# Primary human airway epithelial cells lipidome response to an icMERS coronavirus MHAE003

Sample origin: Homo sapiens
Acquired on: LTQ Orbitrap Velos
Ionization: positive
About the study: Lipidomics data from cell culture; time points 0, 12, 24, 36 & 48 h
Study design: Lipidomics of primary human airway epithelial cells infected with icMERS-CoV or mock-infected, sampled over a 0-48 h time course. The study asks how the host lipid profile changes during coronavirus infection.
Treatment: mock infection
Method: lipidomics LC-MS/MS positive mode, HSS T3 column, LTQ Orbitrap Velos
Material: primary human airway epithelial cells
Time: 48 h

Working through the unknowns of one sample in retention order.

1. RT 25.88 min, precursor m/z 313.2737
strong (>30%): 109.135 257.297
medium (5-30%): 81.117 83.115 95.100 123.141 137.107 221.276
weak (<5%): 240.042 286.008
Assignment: Ion formula C19H37O3+; adduct and structure open. This scan alone may not settle the call. Much of the strong signal is not assigned to this ion.

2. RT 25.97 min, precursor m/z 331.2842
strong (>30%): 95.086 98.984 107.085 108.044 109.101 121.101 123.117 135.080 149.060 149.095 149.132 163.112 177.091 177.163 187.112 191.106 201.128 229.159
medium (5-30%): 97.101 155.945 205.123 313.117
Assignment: Best ion formula, uncertain: C19H39O4+. Class: Fatty Acyls.
Assigned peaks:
95.086 C7H11+
97.101 C7H13+
107.085 C8H11+
109.101 C8H13+
121.101 C9H13+
123.117 C9H15+
135.080 C9H11O+ (loss of C10H28O3)
149.095 C10H13O+ (loss of C9H26O3)
149.132 C11H17+ (loss of C8H22O4)
163.112 C11H15O+ (loss of C8H24O3)
177.163 C13H21+ (loss of C6H18O4)

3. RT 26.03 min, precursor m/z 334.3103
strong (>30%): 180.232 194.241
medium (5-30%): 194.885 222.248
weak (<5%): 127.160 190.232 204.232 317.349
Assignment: Ion formula C22H40NO+; adduct and structure open. This scan alone may not settle the call. Much of the strong signal is not assigned to this ion.

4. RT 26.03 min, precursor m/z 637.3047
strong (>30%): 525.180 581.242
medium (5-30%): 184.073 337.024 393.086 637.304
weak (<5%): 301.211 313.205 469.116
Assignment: Best ion formula, uncertain: C33H51O8P2+. This scan alone may not settle the call.
Chance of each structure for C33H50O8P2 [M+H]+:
CC(C)(C)c1ccc(OP2(=O)OCC3(CO2)COP(=O)(Oc2ccc(C(C)(C)C)cc2C(C)(C)C)OC3)c(C(C)(C)C)c1 (0.40)
other (0.60)
Assigned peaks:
393.086 C15H23O8P2+
525.180 C25H35O8P2+ (loss of C8H16)
581.242 C29H43O8P2+ (loss of C4H8)
637.304 precursor

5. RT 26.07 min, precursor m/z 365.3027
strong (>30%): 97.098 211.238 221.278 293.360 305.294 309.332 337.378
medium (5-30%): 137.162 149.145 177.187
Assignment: Best ion formula, uncertain: C23H41O3+. This scan alone may not settle the call. Much of the strong signal is not assigned to this ion.

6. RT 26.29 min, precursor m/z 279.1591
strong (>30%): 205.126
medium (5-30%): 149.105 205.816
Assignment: Ion formula C16H23O4+; adduct and structure open. This scan alone may not settle the call. Much of the strong signal is not assigned to this ion.

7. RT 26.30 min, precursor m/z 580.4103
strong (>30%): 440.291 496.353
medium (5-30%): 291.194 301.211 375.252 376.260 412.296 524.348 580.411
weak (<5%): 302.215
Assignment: Best ion formula, uncertain: C35H54N3O4+.
Assigned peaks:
291.194 C18H27O3+
301.211 C15H29N2O4+
375.252 C23H35O4+
376.260 C21H34N3O3+
412.296 C25H38N3O2+ (loss of C10H16O2)
440.291 C26H38N3O3+ (loss of C9H16O)
496.353 C30H46N3O3+ (loss of C5H8O)
524.348 C31H46N3O4+ (loss of C4H8)
580.411 precursor

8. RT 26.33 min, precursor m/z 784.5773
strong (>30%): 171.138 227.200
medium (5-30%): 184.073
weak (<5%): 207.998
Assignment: Likely CCCCCCCCCCCC(=O)OCCOCCOCCOCCOCCOCCOCCOCCOCCOCCOC(=O)CCCCCCC or a close isomer (C40H78O13, [M+NH4]+).
Chance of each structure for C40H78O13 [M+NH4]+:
CCCCCCCCCCCC(=O)OCCOCCOCCOCCOCCOCCOCCOCCOCCOCCOC(=O)CCCCCCC (0.72)
CCCCCCCCCCCC(=O)OCCOCCOCCOCCOCCOCCOCCOCCOCCOCCOC(=O)C(CC)CCCC (0.05)
other (0.23)
Assigned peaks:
171.138 C10H19O2+
184.073 C9H12O4+•
227.200 C14H27O2+
